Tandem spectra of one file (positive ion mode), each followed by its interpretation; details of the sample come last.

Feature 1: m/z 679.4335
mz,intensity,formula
97.095,6,
129.087,7,
135.118,22,C10H15+
136.122,6,
153.060,5,
153.128,100,C10H17O+
154.130,10,
163.148,46,C12H19+
171.070,7,
171.138,75,C10H19O2+
172.143,7,
181.159,89,C12H21O+
182.161,8,
189.152,8,
199.170,61,C12H23O2+
200.172,10,
213.072,5,
217.180,10,C12H25O3+
229.106,4,C11H17O5+
239.091,30,C12H15O5+
240.093,5,
257.102,15,C12H17O6+
275.115,7,C12H19O7+
293.127,10,
Call: [M+H]+ of C34H62O13; a weak lead is CCCCCCCCCC(CC(=O)OC(CCCCCCC)CC(=O)O)OC1OC(C)C(O)C(O)C1OC1OC(C)C(O)C(O)C1O or something close to it. Likely class: Fatty Acyls. Confidence 0.52. tR 321 s.
Ranked candidates for C34H62O13 [M+H]+: CCCCCCCCCC(CC(=O)OC(CCCCCCC)CC(=O)O)OC1OC(C)C(O)C(O)C1OC1OC(C)C(O)C(O)C1O: 0.18; CCCCCCCCCC(CC(=O)O)OC(=O)CC(CCCCCCC)OC1OC(C)C(O)C(O)C1OC1OC(C)C(O)C(O)C1O: 0.14; other: 0.68

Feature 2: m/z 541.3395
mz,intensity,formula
153.126,6,
169.046,8,C6H10NaO4+
172.080,7,
187.055,5,
211.128,21,C10H20NaO3+
212.138,7,
225.151,28,
226.173,5,
256.151,5,
258.150,6,
313.099,7,
316.250,10,
318.999,6,
329.096,12,
357.186,43,C16H30NaO7+
369.217,7,
371.206,8,
372.211,6,
395.279,31,
396.279,18,
399.222,5,
458.235,5,
538.412,13,
539.382,6,
541.337,100,precursor
Call: Ion C27H50NaO9+, likely [M+Na]+ of C27H50O9; structure open. Likely class: Fatty Acyls. This scan alone may not settle the call. Confidence 0.91. tR 330 s.
Ranked candidates for C27H50O9 [M+Na]+: CCCCCCCCC(CC(=O)OC(CCCCCCC)CC(=O)O)OC1OC(C)C(O)C(O)C1O: 0.06; CCCCCCCCC(CC(=O)O)OC(=O)CC(CCCCCCC)OC1OC(C)C(O)C(O)C1O (in silico): 0.05; other: 0.89

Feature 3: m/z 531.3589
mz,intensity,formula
81.069,12,C6H9+
95.089,8,
101.059,4,C5H9O2+
109.102,10,C8H13+
111.090,5,
127.085,6,
133.103,7,C10H13+
135.117,41,C10H15+
136.127,4,
137.133,31,C10H17+
153.127,100,C10H17O+
154.129,11,
155.145,6,C10H19O+
161.132,67,C12H17+
162.135,8,
171.138,53,C10H19O2+
179.142,34,C12H19O+
180.142,5,
189.152,6,
197.151,4,
199.170,6,C12H23O2+
510.329,6,
511.326,8,
Call: Ion C28H51O9+, likely [M+H]+ of C28H50O9; structure open. Likely class: Fatty Acyls. Confidence 0.92. tR 332 s.
Ranked candidates for C28H50O9 [M+H]+: CCCCCCC=CCC(CC(=O)OC(CCCCCCC)CC(=O)O)OC1OC(C)C(O)C(O)C1O: 0.30; CCCCCCC=CCC(CC(=O)O)OC(=O)CC(CCCCCCC)OC1OC(C)C(O)C(O)C1O (in silico): 0.05; other: 0.65

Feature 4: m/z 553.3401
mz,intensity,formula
153.126,5,
211.130,60,C10H20NaO3+
212.141,6,
286.180,4,
307.157,4,
357.188,93,
358.196,9,
407.276,51,C22H40NaO5+
408.278,15,
409.291,15,
553.333,100,precursor
Call: Ion C28H50NaO9+, likely [M+Na]+ of C28H50O9; structure open. Likely class: Fatty Acyls. This scan alone may not settle the call. Confidence 0.88. tR 334 s.
Ranked candidates for C28H50O9 [M+Na]+: CCCCCCC=CCC(CC(=O)OC(CCCCCCC)CC(=O)O)OC1OC(C)C(O)C(O)C1O: 0.16; CCCCCCCC=CC(CC(=O)O)OC(=O)CC(CCCCCCC)OC1OC(C)C(O)C(O)C1O (in silico): 0.05; other: 0.79

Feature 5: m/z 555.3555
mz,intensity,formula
151.036,3,C6H8NaO3+
163.136,4,
169.051,3,C8H9O4+
177.007,3,
185.013,4,
187.055,8,
197.120,4,
203.045,3,
205.065,3,C15H9O+
211.131,31,
213.129,3,C15H17O+
233.128,4,
239.161,19,C12H24NaO3+
247.023,3,
252.270,3,
255.153,3,
263.125,3,
270.187,4,
289.229,3,
305.128,3,
357.192,48,
358.184,17,
383.210,7,
385.224,13,C20H33O7+
386.213,4,
407.269,3,
409.292,55,C22H42NaO5+
410.297,13,
411.266,3,
414.211,3,
415.288,3,C26H39O4+
423.203,4,
430.241,3,
451.249,4,
553.325,17,
555.354,100,precursor
Call: [M+Na]+ of C28H52O9; a weak lead is CCCCCCCCCC(CC(=O)O)OC(=O)CC(CCCCCCC)OC1OC(C)C(O)C(O)C1O or something close to it. Likely class: Fatty Acyls. Confidence 0.51. tR 338 s.
Ranked candidates for C28H52O9 [M+Na]+: CCCCCCCCCC(CC(=O)O)OC(=O)CC(CCCCCCC)OC1OC(C)C(O)C(O)C1O: 0.41; CCCCCCCCCC(CC(=O)OC(CCCCCCC)CC(=O)O)OC1OC(C)C(O)C(O)C1O: 0.14; other: 0.45

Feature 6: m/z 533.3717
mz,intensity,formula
83.086,7,C6H11+
85.067,4,
87.048,5,
95.082,5,
97.067,19,C6H9O+
97.107,7,
107.091,5,
109.099,14,
111.086,12,
112.082,4,
121.104,8,
125.105,7,
135.118,40,C10H15+
136.120,4,
139.118,4,
140.179,5,
143.014,4,
143.105,4,C8H15O2+
151.153,4,
153.129,100,C10H17O+
154.130,13,
163.151,62,
164.149,10,
171.140,40,
172.138,12,
181.160,54,C12H21O+
182.165,6,
189.148,5,C10H21O3+
199.169,22,C12H23O2+
200.169,6,
223.164,4,
260.166,6,
531.390,23,
Call: Ion C28H53O9+, likely [M+H]+ of C28H52O9; structure open. Likely class: Fatty Acyls. Confidence 0.95. tR 342 s.
Ranked candidates for C28H52O9 [M+H]+: CCCCCCCCCC(CC(=O)O)OC(=O)CC(CCCCCCC)OC1OC(C)C(O)C(O)C1O: 0.24; CCCCCCCCCC(CC(=O)OC(CCCCCCC)CC(=O)O)OC1OC(C)C(O)C(O)C1O: 0.23; other: 0.53

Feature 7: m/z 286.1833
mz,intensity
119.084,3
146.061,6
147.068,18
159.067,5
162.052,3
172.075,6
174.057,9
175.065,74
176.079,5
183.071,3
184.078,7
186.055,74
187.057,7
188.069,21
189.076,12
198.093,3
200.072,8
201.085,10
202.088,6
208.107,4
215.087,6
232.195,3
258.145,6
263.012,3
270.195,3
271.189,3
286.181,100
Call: Likely calcium adduct ion: CaC17H28N+. Confidence 0.73. tR 350 s.

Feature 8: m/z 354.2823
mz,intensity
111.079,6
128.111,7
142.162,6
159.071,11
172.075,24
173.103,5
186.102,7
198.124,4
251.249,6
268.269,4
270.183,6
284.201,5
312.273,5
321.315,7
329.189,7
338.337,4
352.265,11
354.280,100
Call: Best ion formula, uncertain: C24H36NO+. This scan alone may not settle the call. tR 355 s.

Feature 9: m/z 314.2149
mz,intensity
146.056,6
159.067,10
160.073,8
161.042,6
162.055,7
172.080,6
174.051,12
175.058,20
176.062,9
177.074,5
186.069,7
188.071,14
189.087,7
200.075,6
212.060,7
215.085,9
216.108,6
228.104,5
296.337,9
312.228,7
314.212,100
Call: Best ion formula, uncertain: C20H28NO2+. This scan alone may not settle the call. tR 362 s.

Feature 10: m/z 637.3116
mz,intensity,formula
83.051,6,
91.053,5,C7H7+
147.118,12,C11H15+
155.097,4,
161.132,4,C12H17+
175.020,5,
189.166,7,C14H21+
239.052,12,
257.050,9,
266.986,4,
337.026,46,
338.030,7,
339.019,5,
355.039,6,
393.084,45,C15H23O8P2+
449.147,5,C19H31O8P2+
469.109,15,
470.109,7,
525.183,36,C25H35O8P2+
526.186,8,
581.245,100,C29H43O8P2+
582.256,19,
583.252,8,C29H45O8P2+
607.726,5,
637.304,14,precursor
Call: Best ion formula, uncertain: C33H51O8P2+. Confidence 0.58. tR 374 s.
Ranked candidates for C33H50O8P2 [M+H]+: CC(C)(C)c1ccc(OP2(=O)OCC3(CO2)COP(=O)(Oc2ccc(C(C)(C)C)cc2C(C)(C)C)OC3)c(C(C)(C)C)c1: 0.47; other: 0.53

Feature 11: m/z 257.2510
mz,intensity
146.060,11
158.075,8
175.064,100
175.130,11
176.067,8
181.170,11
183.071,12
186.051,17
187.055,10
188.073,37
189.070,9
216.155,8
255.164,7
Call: Best ion formula, uncertain: C16H33O2+. This scan alone may not settle the call. Much of the strong signal is not assigned to this ion. tR 382 s.

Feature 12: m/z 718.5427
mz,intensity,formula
85.102,6,C6H13+
109.101,7,C8H13+
135.120,7,
239.239,8,C16H31O+
240.240,8,
265.253,9,C18H33O+
282.272,7,
283.301,4,C19H39O+
308.295,6,C20H38NO+
339.289,4,C21H39O3+
340.289,5,
575.503,28,C37H67O4+
576.502,18,C36H66NO4+
577.516,100,C37H69O4+
578.515,35,C36H68NO4+
579.519,12,
Call: Probably PE 34:1, C39H76NO8P, as [M+H]+. Confidence 0.73. tR 386 s.

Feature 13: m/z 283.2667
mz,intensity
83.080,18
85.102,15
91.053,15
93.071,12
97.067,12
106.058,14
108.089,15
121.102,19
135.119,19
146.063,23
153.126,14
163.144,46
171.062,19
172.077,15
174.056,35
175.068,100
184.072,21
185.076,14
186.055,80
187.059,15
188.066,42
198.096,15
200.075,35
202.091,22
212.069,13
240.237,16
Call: Best ion formula, uncertain: C18H35O2+. This scan alone may not settle the call. Much of the strong signal is not assigned to this ion. tR 388 s.

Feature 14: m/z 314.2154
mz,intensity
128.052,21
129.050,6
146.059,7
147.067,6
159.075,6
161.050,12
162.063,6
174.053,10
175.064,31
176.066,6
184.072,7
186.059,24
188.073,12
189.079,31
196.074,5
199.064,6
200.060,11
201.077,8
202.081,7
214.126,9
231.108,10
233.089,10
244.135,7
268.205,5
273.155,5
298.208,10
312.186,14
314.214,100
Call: Best ion formula, uncertain: C20H28NO2+. This scan alone may not settle the call. tR 389 s.

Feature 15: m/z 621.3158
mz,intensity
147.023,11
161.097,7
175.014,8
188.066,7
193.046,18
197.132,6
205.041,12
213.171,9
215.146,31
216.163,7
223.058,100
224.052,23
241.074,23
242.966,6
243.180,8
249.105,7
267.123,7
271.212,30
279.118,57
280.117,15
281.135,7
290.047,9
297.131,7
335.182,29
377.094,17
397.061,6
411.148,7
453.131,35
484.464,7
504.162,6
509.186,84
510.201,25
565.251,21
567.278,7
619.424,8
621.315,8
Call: Ion formula C33H51O7P2+; adduct and structure open. This scan alone may not settle the call. tR 420 s.

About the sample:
Organism or sample type: Pseudomonas aeruginosa
Instrument: microTOF LC
Study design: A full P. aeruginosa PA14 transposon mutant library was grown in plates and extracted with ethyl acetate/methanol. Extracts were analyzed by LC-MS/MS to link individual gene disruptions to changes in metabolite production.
Strain: PA14
Genotype: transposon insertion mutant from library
Extract: ethyl acetate/methanol
Study: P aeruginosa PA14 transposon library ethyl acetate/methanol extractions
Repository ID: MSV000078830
